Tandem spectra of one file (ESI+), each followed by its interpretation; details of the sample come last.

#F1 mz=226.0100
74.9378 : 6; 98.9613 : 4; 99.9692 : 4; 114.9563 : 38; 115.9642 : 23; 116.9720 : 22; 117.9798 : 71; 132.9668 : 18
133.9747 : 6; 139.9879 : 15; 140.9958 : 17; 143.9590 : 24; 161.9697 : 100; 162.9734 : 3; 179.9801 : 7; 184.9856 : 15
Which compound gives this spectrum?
Likely inorganic or metal-containing ion. Retention time: 6.1 min.

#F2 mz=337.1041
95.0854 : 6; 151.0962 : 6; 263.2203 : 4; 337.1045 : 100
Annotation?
Best ion formula, uncertain: C18H18NaO5+. Retention time: 6.0 min.

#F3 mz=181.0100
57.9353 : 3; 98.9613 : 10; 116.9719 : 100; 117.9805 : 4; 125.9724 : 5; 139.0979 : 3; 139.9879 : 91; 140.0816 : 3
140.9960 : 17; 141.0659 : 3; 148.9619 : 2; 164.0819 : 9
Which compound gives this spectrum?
Likely inorganic or metal-containing ion. This scan alone may not settle the call. Retention time: 6.1 min.

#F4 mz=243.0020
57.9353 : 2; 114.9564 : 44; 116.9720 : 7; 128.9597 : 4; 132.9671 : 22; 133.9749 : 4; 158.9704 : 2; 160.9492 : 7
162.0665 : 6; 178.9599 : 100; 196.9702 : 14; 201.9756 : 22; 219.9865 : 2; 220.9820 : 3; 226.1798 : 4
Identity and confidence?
Likely inorganic or metal-containing ion. Retention time: 6.0 min.

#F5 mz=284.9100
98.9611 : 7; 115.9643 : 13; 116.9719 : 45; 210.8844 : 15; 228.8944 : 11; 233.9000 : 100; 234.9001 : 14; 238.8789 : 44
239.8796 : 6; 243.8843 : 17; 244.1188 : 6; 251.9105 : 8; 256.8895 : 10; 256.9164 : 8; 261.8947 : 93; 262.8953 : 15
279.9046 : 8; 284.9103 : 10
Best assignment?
Likely inorganic or metal-containing ion. Retention time: 6.1 min.

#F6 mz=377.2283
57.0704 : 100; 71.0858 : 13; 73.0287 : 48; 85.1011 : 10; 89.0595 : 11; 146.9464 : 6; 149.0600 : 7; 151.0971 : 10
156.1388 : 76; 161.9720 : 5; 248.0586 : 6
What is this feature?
Best ion formula, uncertain: C29H29+. Possibly formed in the source. Much of the strong signal is not assigned to this ion. Retention time: 6.1 min.

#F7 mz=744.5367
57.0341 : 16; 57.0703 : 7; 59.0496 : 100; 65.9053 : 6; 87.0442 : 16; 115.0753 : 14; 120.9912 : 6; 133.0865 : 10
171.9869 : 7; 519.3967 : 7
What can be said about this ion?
By mass alone: 133.0865 C6H13O3+, 87.0442 C4H7O2+, 59.0496 C3H7O+, 57.0703 C4H9+, 57.0341 C3H5O+. Formula candidates: C51H70NO3+ (score 0.24, explains 86%). Retention time: 6.2 min.

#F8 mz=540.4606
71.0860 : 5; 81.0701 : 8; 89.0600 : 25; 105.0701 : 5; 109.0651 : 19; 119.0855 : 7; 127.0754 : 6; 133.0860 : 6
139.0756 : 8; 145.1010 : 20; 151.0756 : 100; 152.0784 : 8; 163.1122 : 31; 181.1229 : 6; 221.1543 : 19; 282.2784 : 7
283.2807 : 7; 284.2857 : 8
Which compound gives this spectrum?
By mass alone: 163.1122 C11H15O+, 145.1010 C11H13+, 119.0855 C9H11+, 105.0701 C8H9+, 89.0600 C4H9O2+, 81.0701 C6H9+, 71.0860 C5H11+. Possible markers: 89.0600 (polyethylene glycol unit). Formula candidates: C32H62NO5+ (score 0.48, explains 88%). Retention time: 6.0 min.

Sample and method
Sample origin: Homo sapiens
Mass spectrometer: Q Exactive
Time: day 2
Method: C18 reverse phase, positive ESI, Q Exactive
Extract: ethanol-water (9:1)
Repository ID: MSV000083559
